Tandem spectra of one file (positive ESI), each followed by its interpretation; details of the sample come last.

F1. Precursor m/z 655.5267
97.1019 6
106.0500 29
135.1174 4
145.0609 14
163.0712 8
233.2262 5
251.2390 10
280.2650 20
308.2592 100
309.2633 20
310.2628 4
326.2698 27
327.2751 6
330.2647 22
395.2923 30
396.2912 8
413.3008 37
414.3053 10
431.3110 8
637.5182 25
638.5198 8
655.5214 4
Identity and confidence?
Ion C37H71N2O7+, likely [M+H]+ of C37H70N2O7; structure open. Confidence 0.99. RT = 7.9 min.
Ranked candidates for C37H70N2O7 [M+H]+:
  CC(C)CCCCCCCCCCCC(=O)OC(CCCCCCCCCCCC(C)C)CC(=O)NCC(=O)NC(CO)C(=O)O: 30%
  NAGlySer 15:0/17:0, CCCCCCCCCCCCCCC(=O)OC(CCCCCCCC)CCCCCCCC(=O)NCC(=O)NC(CO)C(=O)O: 7%
  none of these: 63%
Peaks:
  655.5214 C37H71N2O7+ precursor
  637.5182 C37H69N2O6+ (loss of H2O)
  431.3110 C22H43N2O6+
  413.3008 C22H41N2O5+
  395.2923 C22H39N2O4+
  330.2647 C18H36NO4+
  326.2698 C19H36NO3+
  308.2592 C19H34NO2+
  280.2650 C18H34NO+
  251.2390 C17H31O+
  233.2262 C17H29+
  163.0712 C5H11N2O4+
  145.0609 C5H9N2O3+
  135.1174 C10H15+
  106.0500 C3H8NO3+
  97.1019 C7H13+

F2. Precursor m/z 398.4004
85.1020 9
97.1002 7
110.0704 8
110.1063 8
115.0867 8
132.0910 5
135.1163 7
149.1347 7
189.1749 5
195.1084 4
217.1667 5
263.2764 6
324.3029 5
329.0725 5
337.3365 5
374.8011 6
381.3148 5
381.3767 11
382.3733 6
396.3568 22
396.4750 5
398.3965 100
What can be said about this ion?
Fragments with one fitting formula: 115.0867 C5H11N2O+, 85.1020 C6H13+. RT = 8.0 min

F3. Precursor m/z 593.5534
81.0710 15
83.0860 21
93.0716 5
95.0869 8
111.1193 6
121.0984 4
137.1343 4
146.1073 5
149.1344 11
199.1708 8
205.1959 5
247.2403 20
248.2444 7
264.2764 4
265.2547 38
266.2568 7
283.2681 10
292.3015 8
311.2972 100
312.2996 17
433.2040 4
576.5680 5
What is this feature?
Candidate ion formulas, none certain: C38H73O4+ (47% of fragment height). Top candidate: [M+H]+ of C38H72O4. Assuming C38H73O4+: assigned ions: 311.2972 C20H39O2+, 265.2547 C18H33O+, 205.1959 C15H25+, 199.1708 C12H23O2+, 95.0869 C7H11+, 83.0860 C6H11+, 81.0710 C6H9+. RT = 8.0 min

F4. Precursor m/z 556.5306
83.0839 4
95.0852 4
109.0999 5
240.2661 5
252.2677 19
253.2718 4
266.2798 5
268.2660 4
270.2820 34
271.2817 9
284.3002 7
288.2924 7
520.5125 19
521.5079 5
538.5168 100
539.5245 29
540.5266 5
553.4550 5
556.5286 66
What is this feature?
Ion C34H70NO4+, likely [M+H]+ of C34H69NO4; structure open. A better scan would help confirm this. Confidence 0.81. RT = 8.1 min.
Peaks:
  556.5286 C34H70NO4+ precursor
  538.5168 C34H68NO3+ (loss of H2O)
  520.5125 C34H66NO2+ (loss of 2 H2O)
  288.2924 C17H38NO2+
  268.2660 C17H34NO+
  252.2677 C17H34N+
  95.0852 C7H11+

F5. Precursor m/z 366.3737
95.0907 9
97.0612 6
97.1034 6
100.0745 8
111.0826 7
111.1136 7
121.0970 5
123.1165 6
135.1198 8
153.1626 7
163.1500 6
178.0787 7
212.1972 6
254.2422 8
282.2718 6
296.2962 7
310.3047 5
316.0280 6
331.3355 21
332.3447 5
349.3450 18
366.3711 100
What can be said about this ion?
Probably FA 24:1 amide, C24H47NO, as [M+H]+. RT = 8.1 min

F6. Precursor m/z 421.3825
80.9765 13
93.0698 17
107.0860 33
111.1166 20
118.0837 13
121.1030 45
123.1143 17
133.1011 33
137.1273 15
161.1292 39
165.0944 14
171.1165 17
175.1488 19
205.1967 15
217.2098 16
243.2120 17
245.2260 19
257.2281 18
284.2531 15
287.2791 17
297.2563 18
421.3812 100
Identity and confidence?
Fragments with one fitting formula: 133.1011 C10H13+, 111.1166 C8H15+, 107.0860 C8H11+, 93.0698 C7H9+. RT = 8.2 min

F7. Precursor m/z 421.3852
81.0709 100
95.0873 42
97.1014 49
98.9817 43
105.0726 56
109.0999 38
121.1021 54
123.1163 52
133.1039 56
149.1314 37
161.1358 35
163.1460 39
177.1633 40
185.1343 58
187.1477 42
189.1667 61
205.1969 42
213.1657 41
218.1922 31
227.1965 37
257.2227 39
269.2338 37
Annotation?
Fragments with one fitting formula: 121.1021 C9H13+, 97.1014 C7H13+, 81.0709 C6H9+. RT = 8.2 min

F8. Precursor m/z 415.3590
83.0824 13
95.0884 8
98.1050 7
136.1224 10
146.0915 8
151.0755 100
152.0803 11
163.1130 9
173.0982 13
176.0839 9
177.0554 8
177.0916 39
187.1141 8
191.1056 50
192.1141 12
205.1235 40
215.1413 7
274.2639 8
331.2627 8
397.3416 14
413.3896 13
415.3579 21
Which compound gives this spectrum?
Ion formula C28H47O2+; adduct and structure open. A better scan would help confirm this. Confidence 0.96. RT = 8.2 min.
Ranked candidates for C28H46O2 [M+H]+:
  CC(C)=CCCC(C)CCCC(C)CCCC1(C)CCc2cc(O)c(C)c(C)c2O1: 14%
  CC(C)=CCCC(C)CCCC(C)CCCC1(C)CCc2c(C)c(O)cc(C)c2O1: 6%
  none of these: 80%
Peaks:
  415.3579 C28H47O2+ precursor
  331.2627 C22H35O2+ (loss of C6H12)
  205.1235 C13H17O2+
  192.1141 C12H16O2+•
  177.0916 C11H13O2+
  163.1130 C11H15O+
  151.0755 C9H11O2+

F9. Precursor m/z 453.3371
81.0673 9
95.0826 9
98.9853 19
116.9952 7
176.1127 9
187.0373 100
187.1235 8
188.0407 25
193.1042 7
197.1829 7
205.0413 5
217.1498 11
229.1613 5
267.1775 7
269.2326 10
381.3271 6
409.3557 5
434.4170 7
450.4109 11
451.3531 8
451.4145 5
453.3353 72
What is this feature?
Tentative composition C30H45O3+. RT = 8.2 min

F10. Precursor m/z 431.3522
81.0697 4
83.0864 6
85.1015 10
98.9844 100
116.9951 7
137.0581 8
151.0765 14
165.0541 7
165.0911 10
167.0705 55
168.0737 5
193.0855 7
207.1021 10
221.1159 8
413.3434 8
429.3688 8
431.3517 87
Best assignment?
Fragments with one fitting formula: 85.1015 C6H13+, 83.0864 C6H11+. RT = 8.3 min

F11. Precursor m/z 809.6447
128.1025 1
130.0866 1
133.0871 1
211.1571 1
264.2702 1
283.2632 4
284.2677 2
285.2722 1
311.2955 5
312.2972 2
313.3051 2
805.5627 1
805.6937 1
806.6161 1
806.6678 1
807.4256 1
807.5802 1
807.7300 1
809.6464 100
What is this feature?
Tentative composition C46H90NaO9+. Another ion of the same compound would help confirm this. RT = 8.3 min

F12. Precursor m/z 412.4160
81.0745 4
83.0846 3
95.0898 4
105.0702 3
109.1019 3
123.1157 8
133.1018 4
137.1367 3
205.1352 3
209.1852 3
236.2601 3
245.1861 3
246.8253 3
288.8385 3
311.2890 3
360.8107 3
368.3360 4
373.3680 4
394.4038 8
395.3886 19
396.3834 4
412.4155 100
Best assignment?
Tentatively NAE 24:0, CCCCCCCCCCCCCCCCCCCCCCCC(=O)NCCO or a related isomer (C26H53NO2, [M+H]+). RT = 8.3 min

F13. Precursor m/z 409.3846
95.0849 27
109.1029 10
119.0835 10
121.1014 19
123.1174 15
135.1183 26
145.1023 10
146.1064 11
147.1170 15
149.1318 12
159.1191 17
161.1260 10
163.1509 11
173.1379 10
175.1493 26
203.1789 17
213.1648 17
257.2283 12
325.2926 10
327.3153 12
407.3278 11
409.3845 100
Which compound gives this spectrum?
Tentative composition C30H49+. RT = 8.3 min

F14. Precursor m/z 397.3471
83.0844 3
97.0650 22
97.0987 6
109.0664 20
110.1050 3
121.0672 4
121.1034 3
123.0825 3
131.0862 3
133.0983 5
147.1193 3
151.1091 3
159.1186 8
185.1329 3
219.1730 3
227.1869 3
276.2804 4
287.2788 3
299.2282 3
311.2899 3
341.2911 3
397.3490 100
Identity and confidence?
Ion formula C28H45O+; adduct and structure open. A better scan would help confirm this. RT = 8.3 min

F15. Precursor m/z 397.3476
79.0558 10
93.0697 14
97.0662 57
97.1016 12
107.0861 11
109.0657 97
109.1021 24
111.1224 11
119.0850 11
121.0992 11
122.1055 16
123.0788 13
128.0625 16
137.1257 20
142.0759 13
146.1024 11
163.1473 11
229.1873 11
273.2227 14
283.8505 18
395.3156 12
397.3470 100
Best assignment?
Tentative composition C28H45O+. Class: Steroids and steroid derivatives. Confidence 0.84. RT = 8.4 min.
Ranked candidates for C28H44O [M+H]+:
  C=C(C)C(C)CCC(C)C1CCC2C3CCC4=CC(=O)CCC4(C)C3CCC12C: 14%
  CC(C)C(C)C=CC(C)C1CCC2C3CCC4=CC(=O)CCC4(C)C3CCC12C: 9%
  C=CC(C)CCCC(C)C1CCC2C3CCC4=CC(=O)CCC4(C)C3CCC12C: 9%
  CC(C)=C(C)CCC(C)C1CCC2C3CCC4=CC(=O)CCC4(C)C3CCC12C: 4%
  Ergosta-4,24(28)-dien-3-one, C=C(CCC(C)C1CCC2C3CCC4=CC(=O)CCC4(C)C3CCC12C)C(C)C: 3%
  none of these: 61%
Peaks:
  397.3470 C28H45O+ precursor
  273.2227 C19H29O+
  128.0625 C10H8+•
  119.0850 C9H11+
  109.1021 C8H13+
  109.0657 C7H9O+
  107.0861 C8H11+
  97.1016 C7H13+
  97.0662 C6H9O+
  93.0697 C7H9+

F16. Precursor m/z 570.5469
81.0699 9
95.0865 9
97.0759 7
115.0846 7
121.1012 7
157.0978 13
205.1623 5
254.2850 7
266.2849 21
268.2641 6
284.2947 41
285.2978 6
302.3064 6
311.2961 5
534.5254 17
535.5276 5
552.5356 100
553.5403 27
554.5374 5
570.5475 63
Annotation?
Tentatively the lipid Cer 35:0;O3 (C35H71NO4, [M+H]+). Confidence 0.51. RT = 8.4 min.
Peaks:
  570.5475 C35H72NO4+ precursor
  552.5356 C35H70NO3+ (loss of H2O)
  534.5254 C35H68NO2+ (loss of 2 H2O)
  311.2961 C20H39O2+
  302.3064 C18H40NO2+
  284.2947 C18H38NO+
  268.2641 C17H34NO+
  266.2849 C18H36N+
  254.2850 C17H36N+
  121.1012 C9H13+
  95.0865 C7H11+
  81.0699 C6H9+

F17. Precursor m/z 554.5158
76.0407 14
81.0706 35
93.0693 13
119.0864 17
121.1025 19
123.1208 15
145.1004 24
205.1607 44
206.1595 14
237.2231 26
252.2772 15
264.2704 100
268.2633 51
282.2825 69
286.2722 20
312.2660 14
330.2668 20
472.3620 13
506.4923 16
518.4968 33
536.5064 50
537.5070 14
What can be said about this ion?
Ion C34H68NO4+, likely [M+H]+ of C34H67NO4; structure open. Confidence 0.87. RT = 8.4 min.
Peaks:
  536.5064 C34H66NO3+ (loss of H2O)
  518.4968 C34H64NO2+ (loss of 2 H2O)
  506.4923 C33H64NO2+ (loss of CH4O2)
  330.2668 C18H36NO4+
  268.2633 C17H34NO+
  264.2704 C18H34N+
  237.2231 C16H29O+
  205.1607 C14H21O+
  145.1004 C11H13+
  121.1025 C9H13+
  119.0864 C9H11+
  93.0693 C7H9+
  81.0706 C6H9+
  76.0407 C2H6NO2+

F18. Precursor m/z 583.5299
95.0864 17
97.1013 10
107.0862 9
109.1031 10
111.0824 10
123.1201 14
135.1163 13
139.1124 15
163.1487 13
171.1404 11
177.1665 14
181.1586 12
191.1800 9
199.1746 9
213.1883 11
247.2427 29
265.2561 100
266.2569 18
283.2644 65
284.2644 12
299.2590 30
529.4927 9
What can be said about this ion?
Ion C36H71O5+, likely [M+H]+ of C36H70O5; structure open. Class: Fatty Acyls. Confidence 0.93. RT = 8.5 min.
Ranked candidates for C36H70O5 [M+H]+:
  12-(12-hydroxyoctadecanoyloxy)octadecanoic acid, CCCCCCC(O)CCCCCCCCCCC(=O)OC(CCCCCC)CCCCCCCCCCC(=O)O: 13%
  12-(7-hydroxyoctadecanoyloxy)octadecanoic acid, CCCCCCCCCCCC(O)CCCCCC(=O)OC(CCCCCC)CCCCCCCCCCC(=O)O: 6%
  none of these: 81%
Peaks:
  299.2590 C18H35O3+
  283.2644 C18H35O2+
  247.2427 C18H31+
  191.1800 C14H23+
  181.1586 C12H21O+
  163.1487 C12H19+
  139.1124 C9H15O+
  135.1163 C10H15+
  107.0862 C8H11+
  97.1013 C7H13+
  95.0864 C7H11+

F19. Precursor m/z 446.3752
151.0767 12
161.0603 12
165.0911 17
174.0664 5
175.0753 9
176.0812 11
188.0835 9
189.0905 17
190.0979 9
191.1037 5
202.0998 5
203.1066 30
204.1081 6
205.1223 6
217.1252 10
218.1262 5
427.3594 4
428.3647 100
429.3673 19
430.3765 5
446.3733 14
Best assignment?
Candidate ion formulas, none certain: C27H48N3O2+ (76% of fragment height); C25H53NO3P+ (71% of fragment height). Top candidate: [M+H]+ of C27H47N3O2. Assuming C27H48N3O2+: fragment formulas: 428.3647 C27H46N3O+, 205.1223 C13H17O2+, 203.1066 C13H15O2+, 190.0979 C10H12N3O+, 176.0812 C9H10N3O+, 175.0753 C11H11O2+, 174.0664 C9H8N3O+, 165.0911 C10H13O2+, 161.0603 C10H9O2+, 151.0767 C9H11O2+. Neutral losses: H2O to 428.3647. RT = 8.5 min

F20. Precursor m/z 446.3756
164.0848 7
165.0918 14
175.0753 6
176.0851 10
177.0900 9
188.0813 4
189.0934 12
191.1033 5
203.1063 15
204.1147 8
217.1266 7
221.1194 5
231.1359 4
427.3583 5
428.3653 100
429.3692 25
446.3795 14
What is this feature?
Candidate ion formulas, none certain: C27H48N3O2+ (64% of fragment height); C25H53NO3P+ (54% of fragment height). Top candidate: [M+H]+ of C27H47N3O2. Assuming C27H48N3O2+: fragments: 428.3653 C27H46N3O+, 204.1147 C11H14N3O+, 203.1063 C13H15O2+, 188.0813 C10H10N3O+, 175.0753 C11H11O2+, 165.0918 C10H13O2+. Neutral losses: H2O to 428.3653. RT = 8.5 min

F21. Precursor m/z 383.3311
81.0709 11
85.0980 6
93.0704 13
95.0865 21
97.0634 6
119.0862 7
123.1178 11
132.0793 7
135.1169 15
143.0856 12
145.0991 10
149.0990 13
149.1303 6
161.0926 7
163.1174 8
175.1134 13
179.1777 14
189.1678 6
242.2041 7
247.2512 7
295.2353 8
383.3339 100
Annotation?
Ion formula C27H43O+; adduct and structure open. RT = 8.5 min

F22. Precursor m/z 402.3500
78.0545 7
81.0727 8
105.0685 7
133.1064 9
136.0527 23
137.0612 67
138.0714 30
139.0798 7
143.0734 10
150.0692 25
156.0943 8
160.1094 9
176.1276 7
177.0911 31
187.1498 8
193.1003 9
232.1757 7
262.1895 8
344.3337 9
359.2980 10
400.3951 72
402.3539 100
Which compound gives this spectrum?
Fragments with one fitting formula: 137.0612 C8H9O2+, 78.0545 C2H8NO2+. RT = 8.6 min

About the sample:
Organism: Homo sapiens
Acquired on: maXis
Preparation in this study: Fecal extracts analysed by untargeted LC-MS/MS on a Bruker maXis qTOF mass spectrometer.
Plant types per week: fewer than 5
Method: maXis qTOF LC-MS/MS
Material: feces
Title: Feature-Based Molecular Networking Workshop - American Gut subset with metadata for plant consumption
